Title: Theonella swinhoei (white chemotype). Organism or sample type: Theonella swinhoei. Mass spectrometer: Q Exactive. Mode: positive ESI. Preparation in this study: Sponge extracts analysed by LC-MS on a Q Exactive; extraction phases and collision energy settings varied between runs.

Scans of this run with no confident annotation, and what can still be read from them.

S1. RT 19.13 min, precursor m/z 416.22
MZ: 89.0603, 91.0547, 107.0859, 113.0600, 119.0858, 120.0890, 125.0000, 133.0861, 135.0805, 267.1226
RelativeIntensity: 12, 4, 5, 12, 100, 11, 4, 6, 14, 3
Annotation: Low-mass fragments fit 119.0858 C9H11+, 113.0600 C6H9O2+, 89.0603 C4H9O2+.

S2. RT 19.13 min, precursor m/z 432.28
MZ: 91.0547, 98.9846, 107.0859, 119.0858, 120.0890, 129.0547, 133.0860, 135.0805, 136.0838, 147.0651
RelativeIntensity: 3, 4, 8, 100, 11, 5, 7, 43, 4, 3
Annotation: Low-mass fragments fit 119.0858 C9H11+, 107.0859 C8H11+.

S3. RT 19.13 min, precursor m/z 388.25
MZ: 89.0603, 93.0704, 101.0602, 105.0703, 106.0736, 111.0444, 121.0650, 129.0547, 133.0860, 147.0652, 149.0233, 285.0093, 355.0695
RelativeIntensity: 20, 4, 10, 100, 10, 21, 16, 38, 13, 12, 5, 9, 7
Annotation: Reads as siloxane background ion. A better scan would help confirm this. Confidence 0.93.

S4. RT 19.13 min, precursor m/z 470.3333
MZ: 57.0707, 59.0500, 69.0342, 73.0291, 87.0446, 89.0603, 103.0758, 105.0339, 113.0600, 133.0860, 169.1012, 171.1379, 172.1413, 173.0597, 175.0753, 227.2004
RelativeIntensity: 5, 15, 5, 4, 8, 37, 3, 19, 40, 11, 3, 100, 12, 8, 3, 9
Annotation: Low-mass fragments fit 113.0600 C6H9O2+, 89.0603 C4H9O2+, 87.0446 C4H7O2+, 69.0342 C4H5O+, 59.0500 C3H7O+, 57.0707 C4H9+.

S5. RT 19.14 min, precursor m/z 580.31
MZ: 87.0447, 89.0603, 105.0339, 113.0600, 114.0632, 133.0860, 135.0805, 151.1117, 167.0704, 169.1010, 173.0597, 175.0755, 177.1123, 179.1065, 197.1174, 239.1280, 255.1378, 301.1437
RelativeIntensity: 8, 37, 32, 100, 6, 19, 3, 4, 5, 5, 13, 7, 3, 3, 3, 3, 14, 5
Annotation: Low-mass fragments fit 113.0600 C6H9O2+, 89.0603 C4H9O2+, 87.0447 C4H7O2+.

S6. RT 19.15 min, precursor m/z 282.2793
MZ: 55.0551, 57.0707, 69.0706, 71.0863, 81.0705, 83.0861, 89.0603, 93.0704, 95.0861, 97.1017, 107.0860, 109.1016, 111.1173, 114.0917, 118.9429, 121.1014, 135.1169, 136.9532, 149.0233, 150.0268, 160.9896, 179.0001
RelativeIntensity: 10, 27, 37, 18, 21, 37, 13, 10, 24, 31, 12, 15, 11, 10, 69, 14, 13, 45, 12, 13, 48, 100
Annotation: Low-mass fragments fit 114.0917 C6H12NO+, 111.1173 C8H15+, 109.1016 C8H13+, 97.1017 C7H13+, 95.0861 C7H11+, 83.0861 C6H11+, 81.0705 C6H9+, 71.0863 C5H11+, 69.0706 C5H9+, 57.0707 C4H9+, 55.0551 C4H7+.

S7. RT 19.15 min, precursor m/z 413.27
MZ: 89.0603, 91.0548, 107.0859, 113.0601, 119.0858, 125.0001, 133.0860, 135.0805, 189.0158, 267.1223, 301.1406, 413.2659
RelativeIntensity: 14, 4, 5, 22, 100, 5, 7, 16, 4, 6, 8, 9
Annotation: Low-mass fragments fit 119.0858 C9H11+, 113.0601 C6H9O2+, 107.0859 C8H11+, 89.0603 C4H9O2+.

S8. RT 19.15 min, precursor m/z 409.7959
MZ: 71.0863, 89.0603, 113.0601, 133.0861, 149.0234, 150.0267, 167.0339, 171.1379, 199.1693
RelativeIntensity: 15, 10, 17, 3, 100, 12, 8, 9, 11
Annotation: Low-mass fragments fit 113.0601 C6H9O2+, 89.0603 C4H9O2+, 71.0863 C5H11+.

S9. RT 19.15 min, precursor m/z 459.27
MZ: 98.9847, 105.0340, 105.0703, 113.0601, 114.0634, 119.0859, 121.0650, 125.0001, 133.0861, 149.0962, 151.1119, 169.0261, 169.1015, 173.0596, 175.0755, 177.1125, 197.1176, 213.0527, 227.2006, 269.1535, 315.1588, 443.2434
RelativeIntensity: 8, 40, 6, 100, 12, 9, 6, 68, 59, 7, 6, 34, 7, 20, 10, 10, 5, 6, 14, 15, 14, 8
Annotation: Low-mass fragments fit 169.1015 C13H13+, 121.0650 C8H9O+, 119.0859 C9H11+, 113.0601 C6H9O2+, 105.0703 C8H9+.

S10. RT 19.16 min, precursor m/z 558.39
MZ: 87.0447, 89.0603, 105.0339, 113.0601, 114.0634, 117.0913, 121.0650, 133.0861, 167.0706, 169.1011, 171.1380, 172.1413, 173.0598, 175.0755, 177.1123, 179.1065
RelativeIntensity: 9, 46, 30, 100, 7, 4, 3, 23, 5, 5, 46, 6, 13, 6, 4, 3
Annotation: Low-mass fragments fit 113.0601 C6H9O2+, 89.0603 C4H9O2+, 87.0447 C4H7O2+.

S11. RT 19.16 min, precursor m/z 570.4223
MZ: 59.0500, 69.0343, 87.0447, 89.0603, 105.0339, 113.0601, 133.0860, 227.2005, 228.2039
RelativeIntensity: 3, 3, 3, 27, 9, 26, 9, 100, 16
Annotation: Low-mass fragments fit 113.0601 C6H9O2+, 89.0603 C4H9O2+.

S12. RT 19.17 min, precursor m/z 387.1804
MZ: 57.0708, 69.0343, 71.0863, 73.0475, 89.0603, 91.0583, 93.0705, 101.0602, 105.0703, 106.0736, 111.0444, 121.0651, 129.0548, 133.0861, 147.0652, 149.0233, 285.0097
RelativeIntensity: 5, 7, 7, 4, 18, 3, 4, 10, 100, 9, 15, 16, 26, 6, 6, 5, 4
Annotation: Low-mass fragments fit 121.0651 C8H9O+, 111.0444 C6H7O2+, 105.0703 C8H9+, 101.0602 C5H9O2+, 89.0603 C4H9O2+, 71.0863 C5H11+, 69.0343 C4H5O+, 57.0708 C4H9+.

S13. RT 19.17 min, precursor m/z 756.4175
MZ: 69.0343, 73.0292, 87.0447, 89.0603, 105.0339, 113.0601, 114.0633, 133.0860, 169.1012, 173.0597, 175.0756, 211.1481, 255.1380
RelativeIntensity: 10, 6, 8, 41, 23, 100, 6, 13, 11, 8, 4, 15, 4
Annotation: Low-mass fragments fit 113.0601 C6H9O2+, 89.0603 C4H9O2+, 87.0447 C4H7O2+, 73.0292 C3H5O2+, 69.0343 C4H5O+.

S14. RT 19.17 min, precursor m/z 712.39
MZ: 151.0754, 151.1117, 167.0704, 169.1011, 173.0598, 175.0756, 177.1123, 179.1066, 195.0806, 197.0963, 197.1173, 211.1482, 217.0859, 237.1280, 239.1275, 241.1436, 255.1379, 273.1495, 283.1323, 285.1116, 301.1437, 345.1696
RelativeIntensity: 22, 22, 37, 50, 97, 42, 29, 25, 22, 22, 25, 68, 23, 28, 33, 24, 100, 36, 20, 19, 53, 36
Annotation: No confident match or formula.

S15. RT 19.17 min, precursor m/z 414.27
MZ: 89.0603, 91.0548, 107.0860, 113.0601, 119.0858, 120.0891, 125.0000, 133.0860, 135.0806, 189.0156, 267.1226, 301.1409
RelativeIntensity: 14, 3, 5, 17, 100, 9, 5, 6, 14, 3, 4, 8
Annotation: Low-mass fragments fit 119.0858 C9H11+, 113.0601 C6H9O2+, 89.0603 C4H9O2+.

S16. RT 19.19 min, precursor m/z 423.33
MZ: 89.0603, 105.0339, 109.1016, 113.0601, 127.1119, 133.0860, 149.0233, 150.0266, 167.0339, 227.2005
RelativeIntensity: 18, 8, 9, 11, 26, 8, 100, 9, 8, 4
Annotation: Low-mass fragments fit 113.0601 C6H9O2+, 109.1016 C8H13+, 89.0603 C4H9O2+.

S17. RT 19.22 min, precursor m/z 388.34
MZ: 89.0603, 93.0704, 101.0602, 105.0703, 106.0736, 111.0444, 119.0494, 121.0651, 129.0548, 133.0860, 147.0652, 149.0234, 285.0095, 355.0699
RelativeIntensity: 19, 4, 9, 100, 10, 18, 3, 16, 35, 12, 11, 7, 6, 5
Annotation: Low-mass fragments fit 121.0651 C8H9O+, 111.0444 C6H7O2+, 105.0703 C8H9+, 101.0602 C5H9O2+, 89.0603 C4H9O2+.

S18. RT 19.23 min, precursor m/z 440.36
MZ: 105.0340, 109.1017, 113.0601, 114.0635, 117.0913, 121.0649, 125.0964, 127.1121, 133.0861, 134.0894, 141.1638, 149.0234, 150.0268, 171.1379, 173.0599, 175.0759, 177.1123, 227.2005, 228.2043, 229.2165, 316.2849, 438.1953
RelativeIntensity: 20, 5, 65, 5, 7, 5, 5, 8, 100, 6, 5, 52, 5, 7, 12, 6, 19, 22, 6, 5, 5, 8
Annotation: Low-mass fragments fit 127.1121 C8H15O+, 125.0964 C8H13O+, 117.0913 C6H13O2+, 113.0601 C6H9O2+.

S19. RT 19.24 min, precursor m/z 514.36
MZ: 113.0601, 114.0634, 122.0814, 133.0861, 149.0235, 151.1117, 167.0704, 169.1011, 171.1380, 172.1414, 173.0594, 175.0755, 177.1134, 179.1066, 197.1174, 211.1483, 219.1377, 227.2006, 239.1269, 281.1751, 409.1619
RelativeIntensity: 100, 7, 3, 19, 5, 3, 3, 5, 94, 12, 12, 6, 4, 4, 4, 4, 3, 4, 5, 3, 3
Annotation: Low-mass fragments fit 113.0601 C6H9O2+.

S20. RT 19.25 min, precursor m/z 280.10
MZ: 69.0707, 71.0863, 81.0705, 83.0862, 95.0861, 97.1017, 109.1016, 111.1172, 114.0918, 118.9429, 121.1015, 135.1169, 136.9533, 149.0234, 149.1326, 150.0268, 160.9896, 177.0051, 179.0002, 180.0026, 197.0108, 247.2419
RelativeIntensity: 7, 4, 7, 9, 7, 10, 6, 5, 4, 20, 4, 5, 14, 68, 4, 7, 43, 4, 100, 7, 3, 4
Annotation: Low-mass fragments fit 135.1169 C10H15+, 111.1172 C8H15+, 109.1016 C8H13+, 97.1017 C7H13+, 95.0861 C7H11+, 83.0862 C6H11+, 81.0705 C6H9+, 69.0707 C5H9+.

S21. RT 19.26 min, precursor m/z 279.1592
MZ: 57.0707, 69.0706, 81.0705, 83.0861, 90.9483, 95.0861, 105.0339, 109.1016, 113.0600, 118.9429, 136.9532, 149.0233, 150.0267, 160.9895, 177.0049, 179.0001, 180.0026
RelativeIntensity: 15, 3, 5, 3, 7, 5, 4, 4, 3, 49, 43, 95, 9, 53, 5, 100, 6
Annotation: Low-mass fragments fit 95.0861 C7H11+, 57.0707 C4H9+.

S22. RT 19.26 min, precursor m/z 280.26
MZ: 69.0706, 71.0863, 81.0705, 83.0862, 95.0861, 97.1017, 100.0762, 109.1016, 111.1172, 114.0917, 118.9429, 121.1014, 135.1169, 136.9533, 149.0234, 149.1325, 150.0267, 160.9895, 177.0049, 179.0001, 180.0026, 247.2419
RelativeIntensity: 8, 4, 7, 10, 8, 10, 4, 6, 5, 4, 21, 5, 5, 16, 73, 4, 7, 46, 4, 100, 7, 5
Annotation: Low-mass fragments fit 69.0706 C5H9+.
